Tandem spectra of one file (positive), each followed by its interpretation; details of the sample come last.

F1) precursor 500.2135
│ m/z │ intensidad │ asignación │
│ 81.071 │ 107 │ C6H9+ │
│ 87.918 │ 32 │  │
│ 93.070 │ 445 │ C7H9+ │
│ 97.029 │ 44 │ C5H5O2+ │
│ 107.086 │ 661 │ C8H11+ │
│ 109.029 │ 36 │  │
│ 111.081 │ 546 │ C7H11O+ │
│ 121.102 │ 254 │ C9H13+ │
│ 127.039 │ 48 │ C6H7O3+ │
│ 139.112 │ 163 │ C9H15O+ │
│ 145.050 │ 43 │ C6H9O4+ │
│ 149.096 │ 220 │ C10H13O+ │
│ 167.107 │ 1000 │ C10H15O2+ │
│ 185.117 │ 848 │ C10H17O3+ │
│ 236.019 │ 38 │  │
│ 257.893 │ 37 │  │
│ 293.139 │ 120 │ C16H21O5+ │
│ 311.149 │ 82 │ C16H23O6+ │
│ 312.229 │ 40 │  │
│ 329.158 │ 89 │ C16H25O7+ │
│ 414.041 │ 36 │  │
Result: Ion formula probably C23H34NO11+. Eluted at 6.0 min.

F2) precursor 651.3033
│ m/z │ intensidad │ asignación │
│ 210.113 │ 64 │ C11H16NO3+ │
│ 222.113 │ 47 │ C12H16NO3+ │
│ 240.123 │ 65 │ C12H18NO4+ │
│ 261.088 │ 76 │ C13H13N2O4+ │
│ 275.103 │ 956 │ C14H15N2O4+ │
│ 333.729 │ 49 │  │
│ 345.108 │ 229 │ C17H17N2O6+ │
│ 347.124 │ 124 │ C17H19N2O6+ │
│ 398.170 │ 46 │ C21H24N3O5+ │
│ 402.182 │ 41 │ C24H24N3O3+ │
│ 406.176 │ 51 │ C23H24N3O4+ │
│ 412.187 │ 1000 │ C22H26N3O5+ │
│ 436.187 │ 48 │ C24H26N3O5+ │
│ 452.182 │ 633 │ C24H26N3O6+ │
│ 458.229 │ 113 │ C24H32N3O6+ │
│ 466.198 │ 257 │ C25H28N3O6+ │
│ 482.193 │ 494 │ C25H28N3O7+ │
│ 484.208 │ 399 │ C25H30N3O7+ │
│ 496.210 │ 51 │  │
│ 514.220 │ 85 │ C26H32N3O8+ │
│ 539.266 │ 37 │  │
│ 589.266 │ 244 │ C32H37N4O7+ (C2H6O2 lost) │
│ 603.283 │ 129 │ C33H39N4O7+ (CH4O2 lost) │
│ 615.279 │ 52 │ C34H39N4O7+ (2 H2O lost) │
│ 619.276 │ 150 │ C33H39N4O8+ (CH4O lost) │
│ 621.292 │ 309 │ C33H41N4O8+ (CH2O lost) │
│ 633.293 │ 99 │ C34H41N4O8+ (H2O lost) │
│ 651.303 │ 163 │ precursor │
Result: Likely formula C34H42N4O9 ([M+H]+, ion C34H43N4O9+). Eluted at 6.3 min.

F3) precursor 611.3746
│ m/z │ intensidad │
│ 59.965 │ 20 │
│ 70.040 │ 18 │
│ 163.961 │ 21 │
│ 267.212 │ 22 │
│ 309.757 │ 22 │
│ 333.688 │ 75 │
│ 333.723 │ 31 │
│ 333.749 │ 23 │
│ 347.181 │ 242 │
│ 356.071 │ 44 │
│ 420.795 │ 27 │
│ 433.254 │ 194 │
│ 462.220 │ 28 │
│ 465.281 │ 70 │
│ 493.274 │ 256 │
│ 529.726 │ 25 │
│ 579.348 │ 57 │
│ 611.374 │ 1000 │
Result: Formula candidates: C40H51O5+, score 0.20. Losses from the precursor: CH4O to 579.348. Small ions: 70.040 C2H4N3+. Eluted at 7.3 min.

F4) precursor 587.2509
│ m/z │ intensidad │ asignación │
│ 136.076 │ 42 │  │
│ 241.059 │ 49 │  │
│ 261.088 │ 45 │  │
│ 262.951 │ 30 │  │
│ 295.070 │ 34 │  │
│ 301.119 │ 36 │  │
│ 389.148 │ 30 │  │
│ 404.158 │ 64 │  │
│ 406.176 │ 545 │ C25H26O5+• │
│ 407.158 │ 46 │  │
│ 422.171 │ 114 │ C25H26O6+• │
│ 424.187 │ 510 │ C25H28O6+• │
│ 426.201 │ 70 │  │
│ 432.155 │ 345 │  │
│ 450.166 │ 1000 │ C26H26O7+• │
│ 452.181 │ 290 │ C26H28O7+• │
│ 480.140 │ 32 │  │
│ 569.239 │ 169 │ C31H37O10+ (H2O lost) │
│ 587.252 │ 660 │ precursor │
Result: Likely formula C31H38O11 ([M+H]+, ion C31H39O11+). This scan alone may not settle the call. Eluted at 5.5 min.

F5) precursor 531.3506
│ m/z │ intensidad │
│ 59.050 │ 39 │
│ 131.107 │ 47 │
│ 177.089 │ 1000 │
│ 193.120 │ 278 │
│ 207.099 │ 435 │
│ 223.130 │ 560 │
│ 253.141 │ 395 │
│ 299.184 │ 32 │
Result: Formula candidates: C26H52NaO9+, score 0.30. Eluted at 7.5 min.

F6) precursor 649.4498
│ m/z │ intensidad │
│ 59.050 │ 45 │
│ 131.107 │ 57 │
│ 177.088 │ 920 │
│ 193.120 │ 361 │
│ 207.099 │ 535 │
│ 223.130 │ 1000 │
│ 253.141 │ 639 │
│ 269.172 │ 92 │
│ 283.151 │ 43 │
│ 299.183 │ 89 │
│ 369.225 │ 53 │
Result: Formula candidates: C32H66NaO11+, score 0.24. Small ions: 131.107 C7H15O2+. Eluted at 7.5 min.

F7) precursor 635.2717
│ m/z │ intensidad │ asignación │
│ 225.170 │ 33 │  │
│ 305.113 │ 63 │ C15H17N2O5+ │
│ 379.128 │ 39 │  │
│ 396.156 │ 71 │ C21H22N3O5+ │
│ 407.124 │ 156 │ C22H19N2O6+ │
│ 424.093 │ 58 │  │
│ 424.150 │ 1000 │ C22H22N3O6+ │
│ 426.201 │ 36 │  │
│ 466.161 │ 843 │ C24H24N3O7+ │
│ 468.176 │ 106 │ C24H26N3O7+ │
│ 472.207 │ 78 │ C24H30N3O7+ │
│ 498.186 │ 63 │ C25H28N3O8+ │
│ 559.258 │ 77 │ C31H35N4O6+ (C2H4O3 lost) │
│ 587.253 │ 145 │ C32H35N4O7+ (CH4O2 lost) │
│ 605.260 │ 302 │ C32H37N4O8+ (CH2O lost) │
│ 617.257 │ 45 │  │
│ 635.270 │ 198 │ precursor │
Result: Ion formula probably C33H39N4O9+. This scan alone may not settle the call. Eluted at 5.7 min.

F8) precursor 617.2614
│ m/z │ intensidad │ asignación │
│ 162.055 │ 32 │  │
│ 382.213 │ 230 │ C24H30O4+• │
│ 426.202 │ 1000 │ C25H30O6+• │
│ 452.181 │ 59 │  │
│ 456.213 │ 605 │ C26H32O7+• │
│ 464.183 │ 33 │  │
│ 482.192 │ 32 │  │
│ 587.250 │ 603 │ C31H39O11+ (CH2O lost) │
│ 617.261 │ 901 │ precursor │
Result: Likely formula C32H40O12 ([M+H]+, ion C32H41O12+). This scan alone may not settle the call. Eluted at 5.7 min.

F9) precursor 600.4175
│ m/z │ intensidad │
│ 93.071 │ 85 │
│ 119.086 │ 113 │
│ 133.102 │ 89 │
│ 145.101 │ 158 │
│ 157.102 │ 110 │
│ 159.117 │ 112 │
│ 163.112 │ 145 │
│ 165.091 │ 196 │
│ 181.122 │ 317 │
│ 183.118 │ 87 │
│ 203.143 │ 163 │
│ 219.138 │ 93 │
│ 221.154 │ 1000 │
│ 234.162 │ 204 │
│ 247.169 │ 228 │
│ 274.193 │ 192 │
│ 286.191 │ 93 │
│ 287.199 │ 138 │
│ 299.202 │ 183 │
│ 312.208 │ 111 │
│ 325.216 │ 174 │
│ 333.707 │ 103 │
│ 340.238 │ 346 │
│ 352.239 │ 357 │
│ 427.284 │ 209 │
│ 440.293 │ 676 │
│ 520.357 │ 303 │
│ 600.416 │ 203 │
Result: Small ions: 163.112 C11H15O+, 159.117 C12H15+, 157.102 C12H13+, 145.101 C11H13+, 133.102 C10H13+, 119.086 C9H11+, 93.071 C7H9+. Eluted at 7.5 min.

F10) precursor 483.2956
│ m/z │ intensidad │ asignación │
│ 81.071 │ 26 │  │
│ 85.029 │ 233 │ C4H5O2+ │
│ 87.045 │ 43 │ C4H7O2+ │
│ 95.086 │ 29 │ C7H11+ │
│ 97.029 │ 63 │ C5H5O2+ │
│ 121.101 │ 41 │ C9H13+ │
│ 127.039 │ 118 │ C6H7O3+ │
│ 135.117 │ 43 │ C10H15+ │
│ 139.112 │ 39 │ C9H15O+ │
│ 145.050 │ 132 │ C6H9O4+ │
│ 147.117 │ 38 │ C11H15+ │
│ 149.097 │ 32 │ C10H13O+ │
│ 151.112 │ 37 │ C10H15O+ │
│ 153.128 │ 38 │ C10H17O+ │
│ 161.133 │ 53 │ C12H17+ │
│ 163.112 │ 43 │ C11H15O+ │
│ 165.128 │ 31 │ C11H17O+ │
│ 193.050 │ 268 │ C10H9O4+ │
│ 201.164 │ 27 │  │
│ 257.227 │ 41 │ C19H29+ │
│ 267.210 │ 29 │  │
│ 273.222 │ 180 │ C19H29O+ │
│ 285.222 │ 129 │ C20H29O+ │
│ 303.232 │ 688 │ C20H31O2+ │
│ 317.084 │ 221 │  │
│ 321.242 │ 489 │ C20H33O3+ │
│ 465.283 │ 31 │ C26H41O7+ (H2O lost) │
│ 483.296 │ 1000 │ precursor │
Result: Ion formula probably C26H43O8+. Eluted at 5.3 min.

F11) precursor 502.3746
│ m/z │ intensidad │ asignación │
│ 57.071 │ 97 │ C4H9+ │
│ 71.086 │ 326 │ C5H11+ │
│ 85.102 │ 233 │ C6H13+ │
│ 87.045 │ 55 │ C4H7O2+ │
│ 89.060 │ 1000 │  │
│ 121.065 │ 288 │ C8H9O+ │
│ 127.148 │ 36 │  │
│ 133.086 │ 800 │  │
│ 147.080 │ 60 │ C10H11O+ │
│ 165.091 │ 471 │ C10H13O2+ │
│ 167.107 │ 31 │  │
│ 177.112 │ 267 │  │
│ 191.107 │ 40 │  │
│ 193.122 │ 31 │  │
│ 209.117 │ 210 │ C12H17O3+ │
│ 221.138 │ 35 │  │
│ 227.127 │ 35 │  │
│ 247.206 │ 262 │ C17H27O+ │
│ 253.144 │ 48 │ C14H21O4+ │
│ 271.154 │ 56 │ C14H23O5+ │
│ 291.232 │ 498 │  │
│ 315.180 │ 54 │ C16H27O6+ │
│ 335.259 │ 68 │  │
│ 359.207 │ 597 │ C18H31O7+ │
│ 359.251 │ 34 │  │
│ 485.348 │ 379 │ C27H49O7+ (NH3 lost) │
Result: Tentatively CCCCCCCCCc1ccc(OCCOCCOCCOCCOCCOCCO)cc1 or a related isomer (C27H48O7, [M+NH4]+). Likely class: Benzene and substituted derivatives. Eluted at 7.3 min.
Candidates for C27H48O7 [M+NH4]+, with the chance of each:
  CCCCCCC(C)(C)c1ccc(OCCOCCOCCOCCOCCOCCO)cc1 0.21
  CCCCCCCCCc1ccc(OCCOCCOCCOCCOCCOCCO)cc1 0.14
  other 0.65

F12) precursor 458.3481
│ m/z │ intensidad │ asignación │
│ 57.071 │ 151 │ C4H9+ │
│ 71.086 │ 367 │ C5H11+ │
│ 82.924 │ 48 │  │
│ 85.102 │ 218 │ C6H13+ │
│ 87.045 │ 40 │  │
│ 89.060 │ 714 │  │
│ 121.065 │ 401 │ C8H9O+ │
│ 133.086 │ 688 │  │
│ 147.080 │ 58 │ C10H11O+ │
│ 165.091 │ 544 │ C10H13O2+ │
│ 174.947 │ 31 │  │
│ 177.112 │ 160 │  │
│ 209.117 │ 271 │ C12H17O3+ │
│ 227.129 │ 65 │ C12H19O4+ │
│ 247.206 │ 155 │ C17H27O+ │
│ 271.155 │ 56 │ C14H23O5+ │
│ 291.232 │ 256 │  │
│ 315.180 │ 1000 │ C16H27O6+ │
│ 333.682 │ 73 │  │
│ 333.718 │ 65 │  │
│ 441.322 │ 275 │ C25H45O6+ (NH3 lost) │
Result: Tentatively CCCCCCCCCc1ccc(OCCOCCOCCOCCOCCO)cc1 or a related isomer (C25H44O6, [M+NH4]+). Likely class: Benzene and substituted derivatives. Eluted at 7.4 min.
Candidates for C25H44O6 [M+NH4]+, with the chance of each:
  CCCCCCC(C)(C)c1ccc(OCCOCCOCCOCCOCCO)cc1 0.28
  CCCCCCCCCc1ccc(OCCOCCOCCOCCOCCO)cc1 0.14
  other 0.58

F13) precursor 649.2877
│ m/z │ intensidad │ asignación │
│ 138.091 │ 34 │  │
│ 295.107 │ 44 │ C17H15N2O3+ │
│ 322.090 │ 32 │  │
│ 339.098 │ 1000 │ C18H15N2O5+ │
│ 340.105 │ 62 │  │
│ 341.113 │ 171 │ C18H17N2O5+ │
│ 357.109 │ 71 │ C18H17N2O6+ │
│ 371.123 │ 290 │ C19H19N2O6+ │
│ 372.132 │ 279 │ C19H20N2O6+• │
│ 389.084 │ 52 │  │
│ 389.134 │ 708 │ C19H21N2O7+ │
│ 599.251 │ 72 │ C33H35N4O7+ (CH6O2 lost) │
│ 631.277 │ 160 │ C34H39N4O8+ (H2O lost) │
Result: Ion formula probably C34H41N4O9+. Eluted at 5.5 min.

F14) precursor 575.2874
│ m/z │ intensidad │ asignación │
│ 65.913 │ 34 │  │
│ 68.010 │ 38 │  │
│ 245.092 │ 65 │ C13H13N2O3+ │
│ 382.211 │ 139 │  │
│ 402.186 │ 49 │ C29H24NO+ │
│ 408.192 │ 1000 │ C23H26N3O4+ │
│ 420.194 │ 73 │  │
│ 438.203 │ 639 │ C24H28N3O5+ │
│ 532.194 │ 46 │  │
│ 545.277 │ 222 │ C31H37N4O5+ (CH2O lost) │
│ 575.284 │ 254 │ precursor │
Result: Ion formula probably C32H39N4O6+. Eluted at 5.9 min.

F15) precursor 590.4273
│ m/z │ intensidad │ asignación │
│ 57.071 │ 112 │ C4H9+ │
│ 71.086 │ 417 │ C5H11+ │
│ 82.932 │ 85 │  │
│ 85.102 │ 217 │ C6H13+ │
│ 87.045 │ 175 │ C4H7O2+ │
│ 89.060 │ 961 │  │
│ 109.088 │ 62 │  │
│ 121.065 │ 143 │ C8H9O+ │
│ 131.070 │ 106 │ C6H11O3+ │
│ 133.086 │ 1000 │  │
│ 165.091 │ 211 │ C10H13O2+ │
│ 177.112 │ 305 │  │
│ 209.117 │ 95 │ C12H17O3+ │
│ 221.137 │ 81 │  │
│ 241.005 │ 62 │  │
│ 247.205 │ 288 │ C17H27O+ │
│ 271.118 │ 76 │ C13H19O6+ │
│ 273.220 │ 73 │  │
│ 291.232 │ 526 │ C19H31O2+ │
│ 333.715 │ 81 │  │
│ 333.750 │ 191 │  │
│ 333.787 │ 68 │  │
│ 420.883 │ 97 │  │
│ 447.258 │ 89 │ C22H39O9+ │
│ 547.159 │ 80 │  │
│ 564.693 │ 60 │  │
│ 573.398 │ 159 │ C31H57O9+ (NH3 lost) │
│ 590.428 │ 102 │ precursor │
Result: Tentatively CCCCCCCCCc1ccc(OCCOCCOCCOCCOCCOCCOCCOCCO)cc1 or a related isomer (C31H56O9, [M+NH4]+). Likely class: Phenol ethers. Eluted at 7.0 min.
Candidates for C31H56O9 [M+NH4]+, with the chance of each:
  CCCCCCCCCc1ccc(OCCOCCOCCOCCOCCOCCOCCOCCO)cc1 0.42
  CCCCCCC(C)(C)c1ccc(OCCOCCOCCOCCOCCOCCOCCOCCO)cc1 0.07
  CCC(C)CCC(CC)c1ccc(OCCOCCOCCOCCOCCOCCOCCOCCO)cc1 0.03
  other 0.48

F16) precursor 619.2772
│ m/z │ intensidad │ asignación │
│ 60.950 │ 37 │  │
│ 122.097 │ 1000 │ C8H12N+ │
│ 150.092 │ 121 │ C9H12NO+ │
│ 164.071 │ 44 │ C9H10NO2+ │
│ 181.097 │ 142 │ C9H13N2O2+ │
│ 191.082 │ 102 │ C10H11N2O2+ │
│ 212.086 │ 49 │  │
│ 236.753 │ 37 │  │
│ 247.819 │ 40 │  │
│ 261.087 │ 140 │ C13H13N2O4+ │
│ 271.004 │ 57 │  │
│ 271.078 │ 37 │  │
│ 287.103 │ 44 │ C15H15N2O4+ │
│ 307.129 │ 70 │ C15H19N2O5+ │
│ 340.952 │ 49 │  │
│ 380.778 │ 38 │  │
│ 398.171 │ 64 │ C21H24N3O5+ │
│ 399.031 │ 37 │  │
│ 420.774 │ 52 │  │
│ 452.182 │ 46 │ C24H26N3O6+ │
│ 456.213 │ 57 │ C24H30N3O6+ │
│ 464.182 │ 73 │ C25H26N3O6+ │
│ 470.193 │ 130 │ C24H28N3O7+ │
│ 482.190 │ 40 │  │
│ 550.957 │ 53 │  │
│ 591.279 │ 52 │ C32H39N4O7+ (CO lost) │
│ 601.264 │ 67 │ C33H37N4O7+ (H2O lost) │
│ 619.270 │ 47 │ precursor │
Result: Likely formula C33H38N4O8 ([M+H]+, ion C33H39N4O8+). Eluted at 6.0 min.

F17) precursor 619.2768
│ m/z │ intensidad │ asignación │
│ 222.113 │ 42 │ C12H16NO3+ │
│ 261.087 │ 424 │ C13H13N2O4+ │
│ 301.118 │ 59 │ C16H17N2O4+ │
│ 398.169 │ 63 │  │
│ 426.202 │ 135 │ C23H28N3O5+ │
│ 434.172 │ 137 │ C24H24N3O5+ │
│ 452.182 │ 666 │ C24H26N3O6+ │
│ 456.215 │ 132 │  │
│ 464.185 │ 31 │  │
│ 482.192 │ 1000 │ C25H28N3O7+ │
│ 589.265 │ 132 │ C32H37N4O7+ (CH2O lost) │
│ 619.276 │ 652 │ precursor │
Result: Ion formula probably C33H39N4O8+. Eluted at 5.3 min.

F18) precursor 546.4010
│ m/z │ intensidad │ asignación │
│ 57.071 │ 116 │ C4H9+ │
│ 71.086 │ 293 │ C5H11+ │
│ 82.921 │ 30 │  │
│ 85.102 │ 210 │ C6H13+ │
│ 87.045 │ 78 │ C4H7O2+ │
│ 89.060 │ 1000 │  │
│ 121.065 │ 128 │ C8H9O+ │
│ 131.070 │ 31 │  │
│ 133.086 │ 782 │  │
│ 147.080 │ 63 │ C10H11O+ │
│ 149.096 │ 44 │ C10H13O+ │
│ 163.111 │ 33 │  │
│ 165.091 │ 244 │ C10H13O2+ │
│ 177.112 │ 254 │  │
│ 209.117 │ 128 │ C12H17O3+ │
│ 211.133 │ 34 │  │
│ 221.138 │ 45 │  │
│ 247.206 │ 242 │ C17H27O+ │
│ 279.158 │ 34 │  │
│ 291.232 │ 517 │ C19H31O2+ │
│ 315.179 │ 36 │  │
│ 333.691 │ 46 │  │
│ 333.733 │ 102 │  │
│ 335.258 │ 84 │  │
│ 403.233 │ 280 │ C20H35O8+ │
│ 529.375 │ 230 │ C29H53O8+ (NH3 lost) │
Result: Tentatively CCCCCCCCCc1ccc(OCCOCCOCCOCCOCCOCCOCCO)cc1 or a related isomer (C29H52O8, [M+NH4]+). Likely class: Benzene and substituted derivatives. Eluted at 7.2 min.
Candidates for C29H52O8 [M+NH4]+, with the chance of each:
  CCCCCCCCCc1ccc(OCCOCCOCCOCCOCCOCCOCCO)cc1 0.22
  CCCCCCC(C)(C)c1ccc(OCCOCCOCCOCCOCCOCCOCCO)cc1 0.18
  other 0.60

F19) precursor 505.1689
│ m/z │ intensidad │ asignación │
│ 351.143 │ 48 │  │
│ 487.158 │ 1000 │ C23H28NaO10+ (H2O lost) │
│ 505.168 │ 315 │ precursor │
Result: Ion formula probably C23H30NaO11+. Eluted at 6.0 min.

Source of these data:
Source: Juniperus horizontalis
Mass spectrometer: Orbitrap Fusion
Sample: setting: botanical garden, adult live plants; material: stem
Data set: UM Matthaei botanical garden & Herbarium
Keywords: Plant peptides
MassIVE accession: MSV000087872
